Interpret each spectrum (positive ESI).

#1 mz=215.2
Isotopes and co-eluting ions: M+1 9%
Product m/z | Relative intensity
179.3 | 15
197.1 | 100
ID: Best ion formula, uncertain: C12H23O3+. The call may need more than this one scan. RT 32.5 min. Energy setting: 35.

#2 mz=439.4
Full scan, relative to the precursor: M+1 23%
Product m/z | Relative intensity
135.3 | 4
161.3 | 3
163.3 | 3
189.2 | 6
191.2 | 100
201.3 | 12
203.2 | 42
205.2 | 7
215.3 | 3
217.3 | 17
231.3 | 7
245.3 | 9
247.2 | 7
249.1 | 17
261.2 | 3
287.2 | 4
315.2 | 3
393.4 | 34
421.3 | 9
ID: Best ion formula, uncertain: C30H47O2+. The call may need more than this one scan. RT 29.8 min. Energy setting: 35.

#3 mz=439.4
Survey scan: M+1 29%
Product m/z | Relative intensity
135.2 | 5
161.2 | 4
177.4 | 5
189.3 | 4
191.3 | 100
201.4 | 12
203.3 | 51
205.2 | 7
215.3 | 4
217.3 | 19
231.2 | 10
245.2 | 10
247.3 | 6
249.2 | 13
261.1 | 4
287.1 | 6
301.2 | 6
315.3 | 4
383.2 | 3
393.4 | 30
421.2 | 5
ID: Best ion formula, uncertain: C30H47O2+. The call may need more than this one scan. RT 29.9 min. Energy setting: 35.

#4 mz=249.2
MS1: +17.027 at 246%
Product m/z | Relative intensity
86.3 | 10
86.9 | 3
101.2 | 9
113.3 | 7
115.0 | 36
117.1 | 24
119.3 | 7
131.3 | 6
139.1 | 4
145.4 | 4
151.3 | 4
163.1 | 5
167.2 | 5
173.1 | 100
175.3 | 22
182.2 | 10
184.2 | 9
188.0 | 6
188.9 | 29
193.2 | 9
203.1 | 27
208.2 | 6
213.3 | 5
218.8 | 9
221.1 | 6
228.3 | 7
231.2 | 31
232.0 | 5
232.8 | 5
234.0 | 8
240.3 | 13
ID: Best ion formula, uncertain: C13H29O4+. The call may need more than this one scan. RT 30.3 min. Energy setting: 35.

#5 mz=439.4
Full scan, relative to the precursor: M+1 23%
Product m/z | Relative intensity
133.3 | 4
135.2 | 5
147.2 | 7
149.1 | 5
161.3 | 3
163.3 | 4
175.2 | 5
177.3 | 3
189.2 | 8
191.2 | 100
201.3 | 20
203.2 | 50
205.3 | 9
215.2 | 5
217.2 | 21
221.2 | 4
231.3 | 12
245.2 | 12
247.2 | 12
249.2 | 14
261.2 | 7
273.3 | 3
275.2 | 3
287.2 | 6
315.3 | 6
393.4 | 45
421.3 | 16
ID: Best ion formula, uncertain: C30H47O2+. The call may need more than this one scan. RT 30.5 min. Energy setting: 35.

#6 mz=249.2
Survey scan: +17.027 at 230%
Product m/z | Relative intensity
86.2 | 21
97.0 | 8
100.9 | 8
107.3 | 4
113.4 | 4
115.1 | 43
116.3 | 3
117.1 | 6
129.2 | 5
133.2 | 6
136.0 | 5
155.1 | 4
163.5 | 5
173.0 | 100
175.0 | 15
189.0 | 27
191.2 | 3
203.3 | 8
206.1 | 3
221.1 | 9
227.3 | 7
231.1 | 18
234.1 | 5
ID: Best ion formula, uncertain: C13H29O4+. The call may need more than this one scan. RT 32.0 min. Energy setting: 35.

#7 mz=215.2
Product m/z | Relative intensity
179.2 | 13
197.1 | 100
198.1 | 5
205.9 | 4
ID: Best ion formula, uncertain: C12H23O3+. The call may need more than this one scan. RT 32.5 min. Energy setting: 35.

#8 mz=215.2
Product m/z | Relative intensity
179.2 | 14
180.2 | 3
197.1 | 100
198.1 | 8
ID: Best ion formula, uncertain: C12H23O3+. The call may need more than this one scan. RT 32.3 min. Energy setting: 35.

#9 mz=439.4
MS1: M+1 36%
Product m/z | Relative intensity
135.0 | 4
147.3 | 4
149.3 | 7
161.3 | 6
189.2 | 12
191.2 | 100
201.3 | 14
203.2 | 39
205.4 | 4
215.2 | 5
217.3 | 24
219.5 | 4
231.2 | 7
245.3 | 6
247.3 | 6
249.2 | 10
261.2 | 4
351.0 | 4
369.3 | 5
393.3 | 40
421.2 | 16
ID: Best ion formula, uncertain: C30H47O2+. The call may need more than this one scan. RT 28.8 min. Energy setting: 35.

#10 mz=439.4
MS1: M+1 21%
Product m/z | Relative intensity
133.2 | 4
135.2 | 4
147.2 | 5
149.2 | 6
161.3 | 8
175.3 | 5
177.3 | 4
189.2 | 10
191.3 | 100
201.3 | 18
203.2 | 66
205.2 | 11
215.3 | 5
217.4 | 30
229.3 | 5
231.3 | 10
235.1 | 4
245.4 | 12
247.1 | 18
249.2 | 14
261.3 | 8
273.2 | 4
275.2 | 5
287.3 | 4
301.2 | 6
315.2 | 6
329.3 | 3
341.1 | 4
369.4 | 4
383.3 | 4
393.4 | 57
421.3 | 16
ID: Best ion formula, uncertain: C30H47O2+. The call may need more than this one scan. RT 30.6 min. Energy setting: 35.

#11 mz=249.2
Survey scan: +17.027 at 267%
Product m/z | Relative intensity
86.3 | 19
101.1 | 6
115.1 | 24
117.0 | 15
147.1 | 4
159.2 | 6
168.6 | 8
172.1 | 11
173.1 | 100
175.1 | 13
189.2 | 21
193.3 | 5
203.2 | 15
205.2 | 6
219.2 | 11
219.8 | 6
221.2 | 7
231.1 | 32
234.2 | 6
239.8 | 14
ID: Best ion formula, uncertain: C13H29O4+. The call may need more than this one scan. RT 29.0 min. Energy setting: 35.

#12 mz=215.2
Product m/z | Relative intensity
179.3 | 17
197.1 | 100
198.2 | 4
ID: Best ion formula, uncertain: C12H23O3+. The call may need more than this one scan. RT 32.4 min. Energy setting: 35.

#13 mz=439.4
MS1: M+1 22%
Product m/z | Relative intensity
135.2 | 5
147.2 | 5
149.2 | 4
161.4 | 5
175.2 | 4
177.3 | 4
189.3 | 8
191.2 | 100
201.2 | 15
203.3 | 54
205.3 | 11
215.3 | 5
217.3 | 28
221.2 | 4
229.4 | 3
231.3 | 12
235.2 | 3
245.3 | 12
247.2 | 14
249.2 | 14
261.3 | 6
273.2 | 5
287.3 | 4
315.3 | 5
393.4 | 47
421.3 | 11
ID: Best ion formula, uncertain: C30H47O2+. The call may need more than this one scan. RT 30.4 min. Energy setting: 35.

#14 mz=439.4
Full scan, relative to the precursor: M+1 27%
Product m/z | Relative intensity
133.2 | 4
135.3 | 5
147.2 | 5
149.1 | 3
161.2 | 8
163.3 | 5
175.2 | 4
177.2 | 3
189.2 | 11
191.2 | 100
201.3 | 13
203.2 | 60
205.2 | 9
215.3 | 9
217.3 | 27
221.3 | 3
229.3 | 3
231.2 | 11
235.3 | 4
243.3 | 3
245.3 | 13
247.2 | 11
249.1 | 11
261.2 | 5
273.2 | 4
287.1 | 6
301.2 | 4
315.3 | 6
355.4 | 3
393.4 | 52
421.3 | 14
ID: Best ion formula, uncertain: C30H47O2+. The call may need more than this one scan. RT 30.5 min. Energy setting: 35.

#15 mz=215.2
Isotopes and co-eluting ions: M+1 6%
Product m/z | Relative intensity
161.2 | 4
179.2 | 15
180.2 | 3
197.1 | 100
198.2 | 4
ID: Best ion formula, uncertain: C12H23O3+. The call may need more than this one scan. RT 32.4 min. Energy setting: 35.

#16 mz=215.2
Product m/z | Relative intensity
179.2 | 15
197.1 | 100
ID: Best ion formula, uncertain: C12H23O3+. The call may need more than this one scan. RT 32.5 min. Energy setting: 35.

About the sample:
Species named by the depositors: Spinacia oleracea
MS platform: LTQ-FT (Thermo Fisher Scientific)
Sample metadata: tissue: leaf; cultivar: Nihon; organism: Spinacia oleracea
Study: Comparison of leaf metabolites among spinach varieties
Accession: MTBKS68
